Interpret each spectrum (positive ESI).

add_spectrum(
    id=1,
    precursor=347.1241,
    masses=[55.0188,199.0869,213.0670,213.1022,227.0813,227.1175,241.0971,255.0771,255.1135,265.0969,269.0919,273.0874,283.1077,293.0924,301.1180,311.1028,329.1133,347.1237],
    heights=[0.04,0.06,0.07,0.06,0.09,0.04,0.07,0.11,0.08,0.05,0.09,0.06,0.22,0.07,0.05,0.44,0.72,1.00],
    assignment=["C3H3O+","C12H11N2O+","C12H9N2O2+","C13H13N2O+","C13H11N2O2+","","C14H13N2O2+","C14H11N2O3+ (loss of C3H8O3)","C15H15N2O2+ (loss of C2H4O4)","","C15H13N2O3+ (loss of C2H6O3)","C14H13N2O4+ (loss of C3H6O2)","C16H15N2O3+ (loss of CH2O2 + H2O)","C17H13N2O3+ (loss of 3 H2O)","","C17H15N2O4+ (loss of 2 H2O)","C17H17N2O5+ (loss of H2O)","C17H19N2O6+ precursor"]
)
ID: C17H19N2O6+; most likely C17H18N2O6 as [M+H]+. No structure assigned. Collision energy 27.5.
Candidates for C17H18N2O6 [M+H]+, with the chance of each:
O=Cc1cc(CCC(=O)O)c(Cc2[nH]c(C=O)cc2CCC(=O)O)[nH]1 (0.20)
none of these (0.80)

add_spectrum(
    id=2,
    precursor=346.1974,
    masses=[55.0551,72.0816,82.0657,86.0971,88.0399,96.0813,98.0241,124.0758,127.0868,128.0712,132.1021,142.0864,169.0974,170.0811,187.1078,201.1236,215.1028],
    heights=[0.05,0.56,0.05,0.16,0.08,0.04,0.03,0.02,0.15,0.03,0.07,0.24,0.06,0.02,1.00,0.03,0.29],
    assignment=["C4H7+","C4H10N+","C5H8N+","C5H12N+","C3H6NO2+","","","","C6H11N2O+","","C6H14NO2+","C7H12NO2+","C8H13N2O2+","","C8H15N2O3+","","C9H15N2O4+"]
)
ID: [M+H]+ of C15H27N3O6; a weak lead is Asp-Val-Leu, CC(C)CC(NC(=O)C(NC(=O)C(N)CC(=O)O)C(C)C)C(=O)O or something close to it. Collision energy 27.5.
Candidates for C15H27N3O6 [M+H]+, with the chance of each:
Asp-Val-Leu, CC(C)CC(NC(=O)C(NC(=O)C(N)CC(=O)O)C(C)C)C(=O)O (0.29)
Asp-Val-Ile, CCC(C)C(NC(=O)C(NC(=O)C(N)CC(=O)O)C(C)C)C(=O)O (0.12)
none of these (0.59)

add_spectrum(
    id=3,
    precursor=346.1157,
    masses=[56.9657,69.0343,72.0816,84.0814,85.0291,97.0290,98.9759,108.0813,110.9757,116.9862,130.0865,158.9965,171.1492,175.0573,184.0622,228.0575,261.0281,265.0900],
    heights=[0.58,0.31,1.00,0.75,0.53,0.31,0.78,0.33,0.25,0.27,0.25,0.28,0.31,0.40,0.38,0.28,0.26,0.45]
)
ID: Losses from the precursor: C6H10O5 to 184.0622. Small ions: 130.0865 C6H12NO2+, 108.0813 C7H10N+, 97.0290 C5H5O2+, 85.0291 C4H5O2+, 84.0814 C5H10N+. Possible markers: 84.0814 (lysine or pipecolate immonium). Collision energy 27.5.

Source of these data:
Source given for the study: Solanum nigrum
Instrument: Q Exactive
Dataset: Reference metabolome of Solanum nigrum, several tissues, redundant spectra removed
